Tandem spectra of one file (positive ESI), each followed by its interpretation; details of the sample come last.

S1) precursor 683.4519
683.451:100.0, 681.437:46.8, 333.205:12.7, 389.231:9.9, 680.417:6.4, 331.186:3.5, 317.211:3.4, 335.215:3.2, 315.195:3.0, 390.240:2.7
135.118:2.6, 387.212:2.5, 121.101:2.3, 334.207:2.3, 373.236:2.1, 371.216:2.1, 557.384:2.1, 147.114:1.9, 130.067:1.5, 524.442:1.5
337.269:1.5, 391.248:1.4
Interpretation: Best ion formula, uncertain: C39H64NaO8+. A better scan would help confirm this. tR 507 s.

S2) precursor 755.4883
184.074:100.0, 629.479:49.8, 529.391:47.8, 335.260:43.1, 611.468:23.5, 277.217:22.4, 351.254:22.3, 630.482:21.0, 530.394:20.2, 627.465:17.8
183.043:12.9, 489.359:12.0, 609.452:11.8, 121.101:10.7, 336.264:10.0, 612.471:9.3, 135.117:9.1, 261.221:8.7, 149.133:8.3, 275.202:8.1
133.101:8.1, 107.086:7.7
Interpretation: By mass alone: 149.133 C11H17+, 135.117 C10H15+, 133.101 C10H13+, 121.101 C9H13+, 107.086 C8H11+. Formula candidates: C41H72O10P+ (100% of fragment height); C48H67O7+ (100% of fragment height). tR 557 s.

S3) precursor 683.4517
683.451:100.0 = precursor, 333.204:13.7, 389.232:11.0, 681.435:10.0, 317.209:2.6, 390.237:2.4, 334.207:2.4, 373.236:2.2, 351.220:1.4, 571.364:1.2
331.194:1.1, 585.380:1.0, 353.265:1.0 = C19H38NaO4+, 335.218:0.9 = C18H32NaO4+, 557.383:0.9, 333.247:0.7, 121.102:0.7 = C9H13+, 335.259:0.7 = C21H35O3+, 318.211:0.7, 407.234:0.6
680.426:0.6, 259.204:0.5
Interpretation: Likely formula C39H64O8 ([M+Na]+, ion C39H64NaO8+). (p = 0.88). tR 511 s.

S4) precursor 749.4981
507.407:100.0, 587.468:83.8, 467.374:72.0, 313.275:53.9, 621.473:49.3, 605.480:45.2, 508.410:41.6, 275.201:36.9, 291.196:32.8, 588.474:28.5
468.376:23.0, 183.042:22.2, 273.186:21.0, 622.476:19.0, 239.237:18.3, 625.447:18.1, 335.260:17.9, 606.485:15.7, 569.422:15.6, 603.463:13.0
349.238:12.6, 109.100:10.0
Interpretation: Formula candidates: C46H69O8+ (96% of fragment height). tR 534 s.

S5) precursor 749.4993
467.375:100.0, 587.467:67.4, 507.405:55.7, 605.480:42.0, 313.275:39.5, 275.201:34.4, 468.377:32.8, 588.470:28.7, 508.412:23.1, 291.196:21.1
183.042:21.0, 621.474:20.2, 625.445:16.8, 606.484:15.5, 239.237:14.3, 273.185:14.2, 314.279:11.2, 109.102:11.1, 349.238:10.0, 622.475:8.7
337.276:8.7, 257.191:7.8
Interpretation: By mass alone: 109.102 C8H13+. tR 535 s.

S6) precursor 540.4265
340.323:100.0 = C21H42NO2+, 540.427:34.0 = precursor, 341.325:27.6, 123.117:27.1 = C9H15+, 283.264:24.2 = C18H35O2+, 497.277:7.8, 366.339:6.7 = C23H44NO2+, 284.265:5.4, 300.286:4.2, 342.333:3.2
Interpretation: Likely formula C31H57NO6 ([M+H]+, ion C31H58NO6+). (p = 0.81). tR 507 s.
Candidates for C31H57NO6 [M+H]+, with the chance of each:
CCCCCCCCCCCCCCCC(=O)OCCN1C(C)(C)CC(OC(=O)CCC(=O)O)CC1(C)C (in silico) (0.23)
not listed (0.77)

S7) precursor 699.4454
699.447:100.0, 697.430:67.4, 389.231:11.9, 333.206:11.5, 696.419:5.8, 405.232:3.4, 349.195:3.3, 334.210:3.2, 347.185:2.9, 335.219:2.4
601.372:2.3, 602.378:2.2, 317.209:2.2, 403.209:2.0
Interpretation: Formula candidates: C43H57F2N4O2+ (100% of fragment height). tR 489 s.

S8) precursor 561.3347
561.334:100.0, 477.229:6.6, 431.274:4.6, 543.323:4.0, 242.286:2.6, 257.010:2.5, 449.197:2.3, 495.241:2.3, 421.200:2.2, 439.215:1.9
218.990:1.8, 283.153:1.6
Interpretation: Best ion formula, uncertain: C29H50N2NaO5S+. A better scan would help confirm this. tR 479 s.

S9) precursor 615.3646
489.356:100.0 = C28H50NaO5+, 615.366:78.6 = precursor, 490.359:31.5, 148.998:29.2 = C2H7NaO4P+, 467.374:12.3, 507.368:11.7, 359.120:7.5 = C14H25NaO7P+, 491.360:6.2, 109.100:5.9 = C8H13+, 443.254:5.2
468.373:3.6, 508.370:3.5
Interpretation: Likely formula C30H57O9P ([M+Na]+, ion C30H57NaO9P+). (p = 0.80). tR 558 s.
Candidates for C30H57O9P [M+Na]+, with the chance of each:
CCCCCCCCCCCCCCCC(=O)OCC(COP(=O)(O)OCC)OC(=O)CCCCCCCC=O (in silico) (0.20)
not listed (0.80)

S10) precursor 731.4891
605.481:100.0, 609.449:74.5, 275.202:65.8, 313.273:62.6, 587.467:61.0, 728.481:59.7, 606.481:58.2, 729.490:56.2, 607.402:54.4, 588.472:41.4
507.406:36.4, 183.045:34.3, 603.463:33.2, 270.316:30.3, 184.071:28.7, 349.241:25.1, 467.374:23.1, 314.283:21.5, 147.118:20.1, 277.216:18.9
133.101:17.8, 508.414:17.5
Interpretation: By mass alone: 133.101 C10H13+. tR 536 s.

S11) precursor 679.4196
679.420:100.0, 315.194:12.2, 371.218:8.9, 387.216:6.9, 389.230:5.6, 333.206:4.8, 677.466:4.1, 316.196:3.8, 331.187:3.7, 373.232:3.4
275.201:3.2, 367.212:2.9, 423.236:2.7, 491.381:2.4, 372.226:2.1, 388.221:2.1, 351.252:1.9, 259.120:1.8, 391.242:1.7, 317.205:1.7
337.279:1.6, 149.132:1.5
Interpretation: By mass alone: 149.132 C11H17+. tR 534 s.

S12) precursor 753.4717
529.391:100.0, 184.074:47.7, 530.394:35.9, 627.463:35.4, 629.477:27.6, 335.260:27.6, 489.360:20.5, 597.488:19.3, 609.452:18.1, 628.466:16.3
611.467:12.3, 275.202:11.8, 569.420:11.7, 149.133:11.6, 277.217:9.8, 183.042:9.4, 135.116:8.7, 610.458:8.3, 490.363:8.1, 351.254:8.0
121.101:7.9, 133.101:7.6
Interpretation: By mass alone: 149.133 C11H17+, 135.116 C10H15+, 133.101 C10H13+, 121.101 C9H13+. Formula candidates: C41H70O10P+ (100% of fragment height). tR 560 s.

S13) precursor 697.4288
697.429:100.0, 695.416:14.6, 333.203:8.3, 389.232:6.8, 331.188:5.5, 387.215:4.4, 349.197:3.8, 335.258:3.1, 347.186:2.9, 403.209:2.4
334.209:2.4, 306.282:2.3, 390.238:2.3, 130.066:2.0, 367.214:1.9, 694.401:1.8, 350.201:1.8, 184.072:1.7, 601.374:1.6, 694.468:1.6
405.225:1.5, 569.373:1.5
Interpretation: By mass alone: 130.066 C9H8N+. tR 496 s.

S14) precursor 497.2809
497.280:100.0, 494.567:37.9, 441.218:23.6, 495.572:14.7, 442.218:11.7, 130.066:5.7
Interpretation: The ion is C28H43NaO4P+. Another ion of the same compound would help confirm this. tR 503 s.

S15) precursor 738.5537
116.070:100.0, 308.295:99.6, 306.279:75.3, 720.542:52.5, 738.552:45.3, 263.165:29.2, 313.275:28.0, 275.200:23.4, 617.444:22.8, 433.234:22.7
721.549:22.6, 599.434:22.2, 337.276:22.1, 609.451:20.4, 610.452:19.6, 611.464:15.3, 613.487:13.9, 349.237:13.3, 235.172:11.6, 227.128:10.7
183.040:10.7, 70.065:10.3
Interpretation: Mass differences fit H2O to 720.542. By mass alone: 116.070 C5H10NO2+, 70.065 C4H8N+. tR 546 s.

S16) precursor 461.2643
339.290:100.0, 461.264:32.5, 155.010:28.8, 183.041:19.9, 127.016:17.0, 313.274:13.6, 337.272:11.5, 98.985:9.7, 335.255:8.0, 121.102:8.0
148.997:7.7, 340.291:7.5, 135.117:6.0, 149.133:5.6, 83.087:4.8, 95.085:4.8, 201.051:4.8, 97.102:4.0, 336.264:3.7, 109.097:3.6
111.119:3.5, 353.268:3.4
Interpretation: The ion is C21H43NaO7P+. A better scan would help confirm this. tR 482 s.

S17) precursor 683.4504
683.450:100.0 = precursor, 681.436:28.9, 333.205:16.4, 389.229:9.0, 353.268:4.3, 331.187:2.4 = C18H28NaO4+, 317.210:2.4, 373.237:2.3, 334.209:2.3, 335.214:2.2
390.237:1.7, 680.421:1.6, 335.259:1.6 = C21H35O3+, 135.117:1.5 = C10H15+, 680.489:1.3, 585.382:1.3 = C35H53O7+ (loss of C4H11NaO), 387.220:1.2, 555.421:1.2, 391.252:1.2, 351.215:1.1
557.373:1.1, 351.263:1.0
Interpretation: Likely formula C39H64O8 ([M+Na]+, ion C39H64NaO8+). A better scan would help confirm this. (p = 0.82). tR 508 s.

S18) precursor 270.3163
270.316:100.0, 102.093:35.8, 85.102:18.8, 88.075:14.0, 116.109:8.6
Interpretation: The ion is C18H40N+. tR 518 s.

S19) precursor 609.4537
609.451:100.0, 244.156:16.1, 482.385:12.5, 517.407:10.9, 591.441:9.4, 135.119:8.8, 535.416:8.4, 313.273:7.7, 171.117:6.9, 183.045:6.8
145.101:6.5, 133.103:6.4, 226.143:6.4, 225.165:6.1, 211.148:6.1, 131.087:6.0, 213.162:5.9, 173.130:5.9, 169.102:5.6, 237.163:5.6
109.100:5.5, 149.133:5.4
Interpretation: Mass differences fit H2O to 591.441. By mass alone: 171.117 C13H15+, 169.102 C13H13+, 149.133 C11H17+, 145.101 C11H13+, 131.087 C10H11+. tR 537 s.

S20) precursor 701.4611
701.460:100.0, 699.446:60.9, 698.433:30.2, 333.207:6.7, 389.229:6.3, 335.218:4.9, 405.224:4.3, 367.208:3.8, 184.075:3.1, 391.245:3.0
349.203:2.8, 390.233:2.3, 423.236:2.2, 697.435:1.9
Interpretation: Formula candidates: C46H58FN4O+ (94% of fragment height); C43H59F2N4O2+ (94% of fragment height). tR 495 s.

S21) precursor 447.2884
155.010:100.0 = C3H8O5P+, 183.042:81.2 = C5H12O5P+, 98.984:27.1 = H4O4P+, 444.341:23.0, 445.332:6.6, 445.232:4.9, 173.027:4.1, 184.048:4.1
Interpretation: Tentatively the lipid LPA 20:1 (C23H45O7P, [M+H-H2O]+). Another ion of the same compound would help confirm this. (p = 0.54). tR 484 s.

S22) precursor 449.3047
155.010:100.0 = C3H8O5P+, 183.043:57.8, 98.984:18.2 = H4O4P+, 156.017:7.2, 116.993:3.8, 123.117:3.8, 287.116:3.4
Interpretation: Best ion formula, uncertain: C23H46O6P+. Another ion of the same compound would help confirm this. (p = 0.62). tR 527 s.

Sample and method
Source given for the study: food metagenome
Mass spectrometer: maXis
Preparation in this study: Samples extracted in ethanol following FoodOmics protocols; C18 reversed-phase UHPLC with Bruker maXis Impact QTOF, positive polarity, LC-MS and LC-MS/MS.
Sample metadata: treatment: raw; material: brussel sprout; method: C18 RP-UHPLC, maXis Impact QTOF, positive mode; extract: ethanol
Data set: Qiime2 Metabolomics Plugin - Tutorial - Categorical Data
